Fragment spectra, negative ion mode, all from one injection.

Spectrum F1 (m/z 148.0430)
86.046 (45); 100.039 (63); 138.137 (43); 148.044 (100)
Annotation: Tentative composition C5H10NO2S-. Elutes at 2.4 min. Energy setting: 57.

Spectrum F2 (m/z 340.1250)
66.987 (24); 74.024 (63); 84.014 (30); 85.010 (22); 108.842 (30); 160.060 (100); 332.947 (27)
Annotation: Mass differences fit C6H12O6 to 160.060. Elutes at 2.4 min. Energy setting: 57.

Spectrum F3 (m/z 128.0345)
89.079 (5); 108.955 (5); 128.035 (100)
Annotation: Ion formula C5H6NO3-; adduct and structure open. Possibly formed in the source. Elutes at 2.4 min. Energy setting: 57.

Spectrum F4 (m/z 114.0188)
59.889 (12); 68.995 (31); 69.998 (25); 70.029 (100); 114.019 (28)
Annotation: Likely formula C4H5NO3 ([M-H]-, ion C4H4NO3-). (p = 0.81). Elutes at 2.4 min. Energy setting: 57.
Peak assignments: 70.029: C3H4NO- | 114.019: precursor
Ranked candidates for C4H5NO3 [M-H]-: Maleamic acid, NC(=O)C=CC(=O)O (0.37) | 4-hydroxyiminobut-2-enoic acid, O=C(O)C=CC=NO (0.05) | 4-oxoazetidine-2-carboxylic acid, O=C1CC(C(=O)O)N1 (0.05) | none of these (0.53)

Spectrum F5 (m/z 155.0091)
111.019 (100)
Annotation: [M-H]- of C5H4N2O4, probably Orotic acid, O=C(O)c1cc(O)nc(O)n1. (p = 0.73). Elutes at 2.4 min. Energy setting: 57.
Peak assignments: 111.019: C4H3N2O2-
Ranked candidates for C5H4N2O4 [M-H]-: Orotic acid, O=C(O)c1cc(O)nc(O)n1 (0.73) | none of these (0.27)

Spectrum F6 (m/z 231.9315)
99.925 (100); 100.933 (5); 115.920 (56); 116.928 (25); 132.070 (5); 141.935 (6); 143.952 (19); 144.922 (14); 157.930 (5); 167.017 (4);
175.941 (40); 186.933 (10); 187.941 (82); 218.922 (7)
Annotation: Reads as inorganic or metal-containing ion. (p = 0.80). Elutes at 2.4 min. Energy setting: 57.

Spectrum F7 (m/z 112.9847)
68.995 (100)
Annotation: [M-H]- of C2HF3O2, probably Trifluoroacetic acid, O=C(O)C(F)(F)F. Class: Carboxylic acids and derivatives. (p = 0.82). Elutes at 2.5 min. Energy setting: 57.
Peak assignments: 68.995: CF3-
Ranked candidates for C2HF3O2 [M-H]-: Trifluoroacetic acid, O=C(O)C(F)(F)F (0.82) | none of these (0.18)

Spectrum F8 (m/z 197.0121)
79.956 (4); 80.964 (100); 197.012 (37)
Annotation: Likely formula C5H10O6S ([M-H]-, ion C5H9O6S-). (p = 0.74). Elutes at 2.5 min. Energy setting: 57.
Peak assignments: 80.964: HO3S- | 197.012: precursor

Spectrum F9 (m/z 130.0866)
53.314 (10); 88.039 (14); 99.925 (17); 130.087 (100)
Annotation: Ion formula C6H12NO2-; adduct and structure open. Possibly formed in the source. Elutes at 2.5 min. Energy setting: 57.

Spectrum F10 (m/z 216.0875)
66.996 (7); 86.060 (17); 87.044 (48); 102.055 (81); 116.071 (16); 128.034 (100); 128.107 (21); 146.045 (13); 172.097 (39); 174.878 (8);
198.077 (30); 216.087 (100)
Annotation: [M-H]- of C9H15NO5, probably 2-(butanoylamino)pentanedioic acid, CCCC(=O)NC(CCC(=O)O)C(=O)O. Class: Carboxylic acids and derivatives. (p = 0.72). Elutes at 2.5 min. Energy setting: 57.
Peak assignments: 86.060: C4H8NO- | 87.044: C4H7O2- | 102.055: C4H8NO2- | 116.071: C5H10NO2- | 128.034: C5H6NO3- | 128.107: C7H14NO- | 146.045: C5H8NO4- | 172.097: C8H14NO3- | 198.077: C9H12NO4- | 216.087: precursor
Ranked candidates for C9H15NO5 [M-H]-: 2-(butanoylamino)pentanedioic acid, CCCC(=O)NC(CCC(=O)O)C(=O)O (0.72) | 2-(2-methylpropanoylamino)pentanedioic acid, CC(C)C(=O)NC(CCC(=O)O)C(=O)O (in silico) (0.05) | none of these (0.23)

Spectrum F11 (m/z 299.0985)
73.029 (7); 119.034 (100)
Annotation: Tentative composition C10H19O10-. This ion alone may not settle the call. (p = 0.90). Elutes at 2.5 min. Energy setting: 57.
Peak assignments: 73.029: C3H5O2- | 119.034: C4H7O4-

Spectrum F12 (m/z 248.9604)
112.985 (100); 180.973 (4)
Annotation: Reads as inorganic or metal-containing ion. (p = 0.65). Elutes at 2.5 min. Energy setting: 57.

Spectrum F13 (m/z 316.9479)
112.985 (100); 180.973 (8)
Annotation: Probably not a sample metabolite as such: salt cluster ion, C5H5O10Na4-. This scan alone may not settle the call. (p = 0.89). Elutes at 2.5 min. Energy setting: 57.

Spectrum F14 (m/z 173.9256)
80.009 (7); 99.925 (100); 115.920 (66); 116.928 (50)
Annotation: Reads as metal adduct ion. (p = 0.86). Elutes at 2.5 min. Energy setting: 57.

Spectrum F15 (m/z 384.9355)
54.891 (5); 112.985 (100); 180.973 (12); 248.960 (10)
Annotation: Probably not a sample metabolite as such: salt cluster ion, C6O6F9Na2-. (p = 0.96). Elutes at 2.5 min. Energy setting: 57.

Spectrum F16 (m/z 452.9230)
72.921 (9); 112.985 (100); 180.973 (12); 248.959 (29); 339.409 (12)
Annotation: Probably not a sample metabolite as such: salt cluster ion, C7H7O14Na6-. (p = 0.91). Elutes at 2.5 min. Energy setting: 57.

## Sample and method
Mass spectrometer: Thermo Q Exactive HF hybrid Orbitrap
Study design: Brain Heart Infusion bacterial growth medium was spiked with individual drugs to test whether drugs remain intact. These medium-only samples were compared with drug-treated stool-derived communities from another study. Each drug was run in positive and negative HILIC mode.
Treatment: Mepivacainehydrochloride
Material: bacterial growth medium
Dose: 20 µM
Medium: Brain Heart Infusion
Run type: medium control
Project: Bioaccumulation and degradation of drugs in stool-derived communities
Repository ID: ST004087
